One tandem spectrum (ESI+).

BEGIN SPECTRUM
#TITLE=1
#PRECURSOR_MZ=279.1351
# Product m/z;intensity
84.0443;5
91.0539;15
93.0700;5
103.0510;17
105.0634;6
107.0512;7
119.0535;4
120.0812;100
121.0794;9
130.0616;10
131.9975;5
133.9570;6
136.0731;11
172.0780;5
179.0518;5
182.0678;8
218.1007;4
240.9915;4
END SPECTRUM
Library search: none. Formula: undetermined. By mass alone: 120.0812 C8H10N+, 91.0539 C7H7+, 84.0443 C4H6NO+. It comes off at 2.2 min.

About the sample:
Organism or sample type: Mus musculus
Acquired on: maXis
Study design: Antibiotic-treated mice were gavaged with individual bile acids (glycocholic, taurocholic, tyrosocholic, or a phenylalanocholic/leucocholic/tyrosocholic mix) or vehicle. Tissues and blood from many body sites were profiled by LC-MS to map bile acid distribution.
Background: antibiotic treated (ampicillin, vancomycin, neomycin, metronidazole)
Extract: methanol-water (7:3)
Treatment: gavage of Taurocholic acid
Method: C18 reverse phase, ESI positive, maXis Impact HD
Health: healthy
Material: jejunum
Title: Antibiotic Mice All Tissue
MassIVE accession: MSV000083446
